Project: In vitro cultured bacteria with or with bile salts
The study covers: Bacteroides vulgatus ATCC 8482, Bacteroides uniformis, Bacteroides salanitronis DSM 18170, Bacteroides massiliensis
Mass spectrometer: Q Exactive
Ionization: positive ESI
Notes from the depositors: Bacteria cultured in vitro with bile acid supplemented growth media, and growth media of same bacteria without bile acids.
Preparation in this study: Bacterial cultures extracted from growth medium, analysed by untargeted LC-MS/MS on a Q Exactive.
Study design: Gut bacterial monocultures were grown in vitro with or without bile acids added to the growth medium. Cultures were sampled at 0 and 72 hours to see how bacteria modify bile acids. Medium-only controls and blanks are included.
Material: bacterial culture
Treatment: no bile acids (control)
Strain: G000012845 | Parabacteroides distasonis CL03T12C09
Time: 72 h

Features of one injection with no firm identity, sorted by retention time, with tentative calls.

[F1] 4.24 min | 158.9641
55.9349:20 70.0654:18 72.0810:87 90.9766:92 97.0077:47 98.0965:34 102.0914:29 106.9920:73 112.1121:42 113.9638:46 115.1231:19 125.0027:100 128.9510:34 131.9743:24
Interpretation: Formula: undetermined. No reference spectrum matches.

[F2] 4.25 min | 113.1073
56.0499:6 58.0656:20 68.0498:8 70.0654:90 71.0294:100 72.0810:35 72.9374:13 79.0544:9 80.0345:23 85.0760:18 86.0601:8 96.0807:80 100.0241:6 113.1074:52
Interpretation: Ion formula C6H13N2+; adduct and structure open. Confidence 1.00.
Annotated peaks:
  m/z 56.0499 C3H6N+ loss of C3H7N
  m/z 58.0656 C3H8N+ loss of C3H5N
  m/z 68.0498 C4H6N+ loss of C2H7N
  m/z 70.0654 C4H8N+ loss of C2H5N
  m/z 72.0810 C4H10N+ loss of C2H3N
  m/z 85.0760 C4H9N2+ loss of C2H4
  m/z 96.0807 C6H10N+ loss of NH3
  m/z 113.1074 C6H13N2+ (precursor)

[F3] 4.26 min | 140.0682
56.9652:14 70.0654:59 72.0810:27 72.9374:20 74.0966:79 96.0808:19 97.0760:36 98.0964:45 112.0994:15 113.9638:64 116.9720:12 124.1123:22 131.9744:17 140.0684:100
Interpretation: Small ions: 72.0810 C4H10N+, 70.0654 C4H8N+. Formula: undetermined. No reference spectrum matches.

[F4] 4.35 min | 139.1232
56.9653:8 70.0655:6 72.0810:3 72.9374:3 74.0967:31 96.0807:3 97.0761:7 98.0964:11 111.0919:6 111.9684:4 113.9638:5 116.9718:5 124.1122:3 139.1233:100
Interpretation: Ion formula probably C8H15N2+. This spectrum alone may not be enough to confirm it. Confidence 0.73.
Annotated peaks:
  m/z 70.0655 C4H8N+ loss of C4H7N
  m/z 72.0810 C4H10N+ loss of C4H5N
  m/z 74.0967 C4H12N+ loss of C4H3N
  m/z 96.0807 C6H10N+ loss of C2H5N
  m/z 97.0761 C5H9N2+ loss of C3H6
  m/z 98.0964 C6H12N+ loss of C2H3N
  m/z 111.0919 C6H11N2+ loss of C2H4
  m/z 139.1233 C8H15N2+ (precursor)

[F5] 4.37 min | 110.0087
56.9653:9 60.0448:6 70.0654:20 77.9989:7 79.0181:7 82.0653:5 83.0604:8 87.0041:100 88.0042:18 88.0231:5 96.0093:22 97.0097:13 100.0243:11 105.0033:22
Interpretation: Probably not a sample metabolite as such: magnesium adduct ion, MgC3H4NO2+. Confidence 0.94.

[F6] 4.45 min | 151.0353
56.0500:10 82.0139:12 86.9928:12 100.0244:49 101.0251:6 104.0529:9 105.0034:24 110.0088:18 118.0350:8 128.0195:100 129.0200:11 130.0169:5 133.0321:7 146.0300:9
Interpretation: Probably not a sample metabolite as such: magnesium adduct ion, MgC5H7N2O2+. Confidence 0.79.

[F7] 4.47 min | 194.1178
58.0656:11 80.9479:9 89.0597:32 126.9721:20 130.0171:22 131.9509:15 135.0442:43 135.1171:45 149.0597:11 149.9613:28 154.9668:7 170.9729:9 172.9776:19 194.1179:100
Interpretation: Ion formula C11H16NO2+; adduct and structure open. This scan alone may not settle the call.

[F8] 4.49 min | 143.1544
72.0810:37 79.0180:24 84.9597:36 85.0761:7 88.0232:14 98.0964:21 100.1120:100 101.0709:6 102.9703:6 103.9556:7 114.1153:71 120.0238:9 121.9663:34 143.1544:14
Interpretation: Likely formula C8H18N2 ([M+H]+, ion C8H19N2+). Confidence 0.73.
Annotated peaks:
  m/z 72.0810 C4H10N+ loss of C4H9N
  m/z 85.0761 C4H9N2+ loss of C4H10
  m/z 98.0964 C6H12N+ loss of C2H7N
  m/z 100.1120 C6H14N+ loss of C2H5N
  m/z 143.1544 C8H19N2+ (precursor)

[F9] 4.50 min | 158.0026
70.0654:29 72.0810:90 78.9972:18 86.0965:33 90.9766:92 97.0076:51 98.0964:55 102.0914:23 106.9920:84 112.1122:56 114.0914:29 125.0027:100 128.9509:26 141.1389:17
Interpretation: Formula: undetermined. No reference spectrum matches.

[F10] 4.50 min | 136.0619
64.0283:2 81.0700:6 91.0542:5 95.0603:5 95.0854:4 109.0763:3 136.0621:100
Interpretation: Ion formula probably C5H6N5+.

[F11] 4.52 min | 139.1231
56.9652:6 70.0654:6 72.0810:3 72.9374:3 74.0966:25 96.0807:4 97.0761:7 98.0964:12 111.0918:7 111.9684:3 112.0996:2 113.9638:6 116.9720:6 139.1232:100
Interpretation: Ion formula probably C8H15N2+. This spectrum alone may not be enough to confirm it. Confidence 0.73.
Annotated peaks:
  m/z 70.0654 C4H8N+ loss of C4H7N
  m/z 72.0810 C4H10N+ loss of C4H5N
  m/z 74.0966 C4H12N+ loss of C4H3N
  m/z 96.0807 C6H10N+ loss of C2H5N
  m/z 97.0761 C5H9N2+ loss of C3H6
  m/z 98.0964 C6H12N+ loss of C2H3N
  m/z 111.0918 C6H11N2+ loss of C2H4
  m/z 139.1232 C8H15N2+ (precursor)

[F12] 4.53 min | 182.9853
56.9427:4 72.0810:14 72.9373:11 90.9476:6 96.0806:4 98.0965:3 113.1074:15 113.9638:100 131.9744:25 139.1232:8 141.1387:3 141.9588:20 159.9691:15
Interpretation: Likely inorganic or metal-containing ion. Confidence 0.80.

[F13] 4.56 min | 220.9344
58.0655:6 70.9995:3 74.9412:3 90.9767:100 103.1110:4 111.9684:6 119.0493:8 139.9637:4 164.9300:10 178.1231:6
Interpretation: Likely inorganic or metal-containing ion. Confidence 0.80.

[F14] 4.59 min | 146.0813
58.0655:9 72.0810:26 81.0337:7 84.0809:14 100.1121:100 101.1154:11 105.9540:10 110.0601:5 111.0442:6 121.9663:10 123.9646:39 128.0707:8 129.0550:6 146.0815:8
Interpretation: Ion formula probably C6H12NO3+. Much of the strong signal is not assigned to this ion.

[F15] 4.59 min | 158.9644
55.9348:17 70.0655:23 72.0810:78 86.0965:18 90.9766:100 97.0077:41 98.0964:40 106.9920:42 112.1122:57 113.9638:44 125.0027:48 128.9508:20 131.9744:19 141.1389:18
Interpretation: Formula: undetermined. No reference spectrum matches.
